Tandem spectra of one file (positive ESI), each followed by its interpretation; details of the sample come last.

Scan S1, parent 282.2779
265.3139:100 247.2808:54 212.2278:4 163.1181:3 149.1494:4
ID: Ion formula C18H36NO+; adduct and structure open. This scan alone may not settle the call. Much of the strong signal is not assigned to this ion. Observed at 22.8 min.

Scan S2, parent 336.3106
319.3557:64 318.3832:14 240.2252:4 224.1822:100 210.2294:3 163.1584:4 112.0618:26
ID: Ion formula C19H38N5+; adduct and structure open. This scan alone may not settle the call. Much of the strong signal is not assigned to this ion. Observed at 23.5 min.

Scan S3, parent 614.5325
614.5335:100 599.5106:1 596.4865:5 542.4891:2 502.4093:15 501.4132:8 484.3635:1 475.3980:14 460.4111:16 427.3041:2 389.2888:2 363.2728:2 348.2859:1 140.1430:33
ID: Formula candidates: C36H72NO6+, score 0.90. Assuming C36H72NO6+: assigned ions: 502.4093 C28H56NO6+, 501.4132 C29H57O6+, 475.3980 C27H55O6+, 389.2888 C21H41O6+, 363.2728 C19H39O6+. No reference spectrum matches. Observed at 23.2 min.

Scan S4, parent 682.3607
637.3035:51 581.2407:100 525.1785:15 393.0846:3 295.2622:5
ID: Precursor loses C2H7N to 637.3035. Formula candidates: C31H56NO15+, score 0.83. Assuming C31H56NO15+: fragment formulas: 637.3035 C29H49O15+, 581.2407 C25H41O15+, 525.1785 C21H33O15+, 295.2622 C19H35O2+. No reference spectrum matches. Observed at 23.0 min.

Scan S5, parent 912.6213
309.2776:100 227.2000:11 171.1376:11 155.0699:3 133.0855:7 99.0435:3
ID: Likely formula C46H86O16 ([M+NH4]+, ion C46H90NO16+). (p = 0.82). Observed at 23.7 min.
Peak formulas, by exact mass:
  133.0855 C6H13O3+
  171.1376 C10H19O2+
  227.2000 C14H27O2+
  309.2776 C20H37O2+
Candidates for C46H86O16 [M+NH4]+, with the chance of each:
  CCCCCCCCC=CCCCCCCCC(=O)OCCOCCOCCOCCOCCOCCOCCOCCOCCOCCOCCOC(=O)CCCCC(=O)O (in silico), p=0.16
  something else, p=0.84

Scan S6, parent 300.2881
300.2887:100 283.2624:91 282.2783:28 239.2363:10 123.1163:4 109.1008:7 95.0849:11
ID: Tentatively Palmitoylethanolamide, CCCCCCCCCCCCCCCC(=O)NCCO or a related isomer (C18H37NO2, [M+H]+). Class: Organonitrogen compounds. (p = 0.52). Observed at 23.4 min.
Peak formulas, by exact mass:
  95.0849 C7H11+
  109.1008 C8H13+
  123.1163 C9H15+
  239.2363 C16H31O+ (loss of C2H7NO)
  282.2783 C18H36NO+ (loss of H2O)
  283.2624 C18H35O2+ (loss of NH3)
  300.2887 C18H38NO2+ (precursor)
Candidates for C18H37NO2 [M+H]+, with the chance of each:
  Palmitoylethanolamide, CCCCCCCCCCCCCCCC(=O)NCCO, p=0.52
  2-aminoethyl hexadecanoate, CCCCCCCCCCCCCCCC(=O)OCCN, p=0.04
  something else, p=0.44

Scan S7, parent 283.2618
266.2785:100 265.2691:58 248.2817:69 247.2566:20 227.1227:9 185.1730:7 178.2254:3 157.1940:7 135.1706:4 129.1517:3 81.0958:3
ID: Likely formula C18H34O2 ([M+H]+, ion C18H35O2+). Much of the strong signal is not assigned to this ion. Observed at 22.7 min.

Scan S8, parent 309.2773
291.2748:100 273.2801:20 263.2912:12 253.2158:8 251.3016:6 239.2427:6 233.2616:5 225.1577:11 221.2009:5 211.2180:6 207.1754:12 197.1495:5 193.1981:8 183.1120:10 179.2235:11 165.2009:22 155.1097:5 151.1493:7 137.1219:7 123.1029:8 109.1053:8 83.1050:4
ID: Tentative composition C20H37O2+. Much of the strong signal is not assigned to this ion. Observed at 23.6 min.

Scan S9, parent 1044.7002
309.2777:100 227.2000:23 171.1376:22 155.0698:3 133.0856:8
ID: By mass alone: 171.1376 C10H19O2+, 133.0856 C6H13O3+. No confident formula. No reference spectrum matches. Observed at 22.6 min.

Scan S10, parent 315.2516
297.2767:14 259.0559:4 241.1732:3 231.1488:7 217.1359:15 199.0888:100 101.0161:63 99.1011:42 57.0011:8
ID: Ion formula C18H35O4+; adduct and structure open. This scan alone may not settle the call. Much of the strong signal is not assigned to this ion. Observed at 22.8 min.

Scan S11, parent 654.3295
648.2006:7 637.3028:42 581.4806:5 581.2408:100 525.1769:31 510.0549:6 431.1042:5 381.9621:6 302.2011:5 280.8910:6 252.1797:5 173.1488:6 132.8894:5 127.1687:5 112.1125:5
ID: Tentative composition C33H54NO8P2+. (p = 0.58). Observed at 23.0 min.
Peak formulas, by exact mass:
  252.1797 C11H26NO5+
  525.1769 C25H35O8P2+
  581.2408 C29H43O8P2+ (loss of C4H11N)
  637.3028 C33H51O8P2+ (loss of NH3)
Candidates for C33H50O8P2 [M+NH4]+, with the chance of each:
  CC(C)(C)c1ccc(OP2(=O)OCC3(CO2)COP(=O)(Oc2ccc(C(C)(C)C)cc2C(C)(C)C)OC3)c(C(C)(C)C)c1, p=0.33
  something else, p=0.67

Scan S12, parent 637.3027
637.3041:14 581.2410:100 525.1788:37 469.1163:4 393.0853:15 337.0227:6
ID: Precursor loses C4H8 to 581.2410. Formula candidates: C29H49O15+, score 0.70. Top candidate: [M+H]+ of C29H48O15. Assuming C29H49O15+: fragments: 581.2410 C25H41O15+, 525.1788 C21H33O15+, 469.1163 C17H25O15+, 393.0853 C11H21O15+, 337.0227 C7H13O15+. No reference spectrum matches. Observed at 22.7 min.

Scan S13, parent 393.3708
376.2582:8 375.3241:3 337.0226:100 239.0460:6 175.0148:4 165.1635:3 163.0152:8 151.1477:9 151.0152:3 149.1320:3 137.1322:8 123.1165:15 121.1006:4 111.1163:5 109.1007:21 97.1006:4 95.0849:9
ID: Tentative composition C26H49O2+. This scan alone may not settle the call. Observed at 23.4 min.

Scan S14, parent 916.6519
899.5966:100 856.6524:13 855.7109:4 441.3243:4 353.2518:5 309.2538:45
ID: Tentative composition C46H94NO16+. This scan alone may not settle the call. Much of the strong signal is not assigned to this ion. Observed at 23.6 min.

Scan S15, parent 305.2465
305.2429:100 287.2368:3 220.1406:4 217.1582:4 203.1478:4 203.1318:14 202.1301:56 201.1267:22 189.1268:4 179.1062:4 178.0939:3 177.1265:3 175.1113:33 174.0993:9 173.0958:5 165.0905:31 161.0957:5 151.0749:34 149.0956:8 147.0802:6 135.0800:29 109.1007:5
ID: By mass alone: 149.0956 C10H13O+, 135.0800 C9H11O+, 109.1007 C8H13+. No confident formula. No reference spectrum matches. Observed at 23.7 min.

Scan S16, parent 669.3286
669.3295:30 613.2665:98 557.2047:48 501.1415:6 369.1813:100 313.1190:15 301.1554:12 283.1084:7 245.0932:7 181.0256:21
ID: Precursor loses C4H8 to 613.2665. Formula candidates: C41H46N2NaO5+, score 0.13. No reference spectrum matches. Observed at 22.9 min.

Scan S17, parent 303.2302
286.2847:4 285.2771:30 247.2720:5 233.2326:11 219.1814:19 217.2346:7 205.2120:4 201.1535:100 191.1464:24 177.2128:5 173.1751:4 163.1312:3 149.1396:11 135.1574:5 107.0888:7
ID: Tentative composition C20H31O2+. This scan alone may not settle the call. Observed at 23.5 min.

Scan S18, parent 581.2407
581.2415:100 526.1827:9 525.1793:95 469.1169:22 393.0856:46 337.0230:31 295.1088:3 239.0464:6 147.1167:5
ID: Precursor loses C4H8 to 525.1793. By mass alone: 147.1167 C11H15+. No confident formula. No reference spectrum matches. Observed at 23.2 min.

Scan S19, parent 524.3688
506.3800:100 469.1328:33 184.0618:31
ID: Ion formula C26H55NO7P+; adduct and structure open. This scan alone may not settle the call. Much of the strong signal is not assigned to this ion. Observed at 23.2 min.

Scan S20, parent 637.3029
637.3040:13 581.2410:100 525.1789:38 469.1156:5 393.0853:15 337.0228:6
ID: Tentative composition C33H51O8P2+. This ion alone may not settle the call. (p = 0.71). Observed at 23.8 min.
Peak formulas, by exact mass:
  337.0228 C11H15O8P2+
  393.0853 C15H23O8P2+
  469.1156 C21H27O8P2+
  525.1789 C25H35O8P2+
  581.2410 C29H43O8P2+ (loss of C4H8)
  637.3040 C33H51O8P2+ (precursor)

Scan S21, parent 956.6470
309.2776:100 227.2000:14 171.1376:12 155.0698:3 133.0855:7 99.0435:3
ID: By mass alone: 171.1376 C10H19O2+, 133.0855 C6H13O3+. No confident formula. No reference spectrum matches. Observed at 23.3 min.

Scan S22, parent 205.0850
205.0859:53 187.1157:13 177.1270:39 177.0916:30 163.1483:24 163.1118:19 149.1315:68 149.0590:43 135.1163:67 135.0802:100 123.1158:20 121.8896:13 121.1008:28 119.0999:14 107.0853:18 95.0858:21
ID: Ion formula C12H13O3+; adduct and structure open. This scan alone may not settle the call. Observed at 23.5 min.

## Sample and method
Species: Homo sapiens
Mass spectrometer: LTQ Orbitrap Velos
This injection: method: lipidomics, positive mode, HSS T3 column, LTQ Orbitrap Velos; material: primary human microvascular endothelial cells; extract: MPLEx chloroform phase (lipids); treatment: icMERS-CoV infection; time: 24 h
Title: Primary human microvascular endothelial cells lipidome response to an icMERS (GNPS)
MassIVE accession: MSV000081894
